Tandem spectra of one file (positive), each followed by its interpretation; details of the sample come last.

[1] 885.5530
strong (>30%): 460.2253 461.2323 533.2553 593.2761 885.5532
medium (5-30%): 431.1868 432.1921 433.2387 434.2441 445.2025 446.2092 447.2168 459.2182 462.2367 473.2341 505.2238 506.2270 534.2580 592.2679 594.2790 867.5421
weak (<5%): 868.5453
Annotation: C55H73N4O6+; most likely C55H72N4O6 as [M+H]+. No structure assigned. Class: Tetrapyrroles and derivatives. Estimated probability 0.82. RT = 23.8 min.
Assigned peaks: m/z 432.1921 C25H26N3O4+; m/z 446.2092 C26H28N3O4+; m/z 447.2168 C28H31O5+; m/z 461.2323 C29H33O5+; m/z 505.2238 C31H29N4O3+; m/z 533.2553 C33H33N4O3+; m/z 593.2761 C35H37N4O5+; m/z 867.5421 C55H71N4O5+ loss of H2O; m/z 885.5532 C55H73N4O6+ (precursor)

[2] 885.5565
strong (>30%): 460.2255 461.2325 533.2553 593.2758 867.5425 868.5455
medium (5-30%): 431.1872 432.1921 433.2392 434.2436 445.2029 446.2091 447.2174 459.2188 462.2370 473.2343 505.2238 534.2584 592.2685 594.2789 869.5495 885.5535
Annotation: C55H73N4O6+; most likely C55H72N4O6 as [M+H]+. No structure assigned. Estimated probability 0.74. RT = 23.9 min.
Assigned peaks: m/z 432.1921 C25H26N3O4+; m/z 434.2436 C26H32N3O3+; m/z 446.2091 C26H28N3O4+; m/z 505.2238 C31H29N4O3+; m/z 533.2553 C33H33N4O3+; m/z 593.2758 C35H37N4O5+; m/z 867.5425 C55H71N4O5+ loss of H2O; m/z 885.5535 C55H73N4O6+ (precursor)

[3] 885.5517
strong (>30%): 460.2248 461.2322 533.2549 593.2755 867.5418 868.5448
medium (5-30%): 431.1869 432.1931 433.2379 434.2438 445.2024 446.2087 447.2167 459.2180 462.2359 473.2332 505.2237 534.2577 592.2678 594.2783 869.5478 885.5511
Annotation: C55H73N4O6+; most likely C55H72N4O6 as [M+H]+. No structure assigned. Estimated probability 0.74. RT = 23.9 min.
Assigned peaks: m/z 432.1931 C25H26N3O4+; m/z 446.2087 C26H28N3O4+; m/z 447.2167 C28H31O5+; m/z 460.2248 C27H30N3O4+; m/z 461.2322 C29H33O5+; m/z 505.2237 C31H29N4O3+; m/z 533.2549 C33H33N4O3+; m/z 593.2755 C35H37N4O5+; m/z 867.5418 C55H71N4O5+ loss of H2O; m/z 885.5511 C55H73N4O6+ (precursor)

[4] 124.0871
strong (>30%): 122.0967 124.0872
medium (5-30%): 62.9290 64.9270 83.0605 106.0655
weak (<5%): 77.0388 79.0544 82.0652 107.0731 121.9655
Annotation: Best ion formula, uncertain: C6H10N3+. RT = 24.0 min

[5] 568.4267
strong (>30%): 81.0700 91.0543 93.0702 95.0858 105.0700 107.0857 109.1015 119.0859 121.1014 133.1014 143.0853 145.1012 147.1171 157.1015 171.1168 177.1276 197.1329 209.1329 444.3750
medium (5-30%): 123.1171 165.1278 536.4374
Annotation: Low-mass fragments fit 171.1168 C13H15+, 165.1278 C11H17O+, 157.1015 C12H13+, 147.1171 C11H15+, 145.1012 C11H13+, 143.0853 C11H11+, 133.1014 C10H13+, 123.1171 C9H15+, 121.1014 C9H13+, 119.0859 C9H11+, 109.1015 C8H13+, 107.0857 C8H11+, 105.0700 C8H9+, 95.0858 C7H11+, 93.0702 C7H9+, 91.0543 C7H7+, 81.0700 C6H9+. Candidate ion formulas, none certain: C38H54N3O+, score 0.35. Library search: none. RT = 24.0 min

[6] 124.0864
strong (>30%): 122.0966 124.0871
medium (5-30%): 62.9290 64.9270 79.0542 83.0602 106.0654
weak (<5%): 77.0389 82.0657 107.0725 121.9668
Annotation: Low-mass fragments fit 83.0602 C4H7N2+, 79.0542 C6H7+. No formula scored well. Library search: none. RT = 24.0 min

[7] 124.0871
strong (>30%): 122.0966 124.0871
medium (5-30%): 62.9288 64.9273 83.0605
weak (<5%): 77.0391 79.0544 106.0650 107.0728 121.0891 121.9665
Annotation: Best ion formula, uncertain: C6H10N3+. RT = 24.0 min

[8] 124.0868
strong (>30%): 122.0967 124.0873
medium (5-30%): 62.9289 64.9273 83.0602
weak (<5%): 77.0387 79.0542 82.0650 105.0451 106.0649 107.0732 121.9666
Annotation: Best ion formula, uncertain: C6H10N3+. RT = 24.0 min

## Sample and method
Sample origin: Pseudo-nitzschia multistriata
Instrument: Bruker Daltonics maXis series
Run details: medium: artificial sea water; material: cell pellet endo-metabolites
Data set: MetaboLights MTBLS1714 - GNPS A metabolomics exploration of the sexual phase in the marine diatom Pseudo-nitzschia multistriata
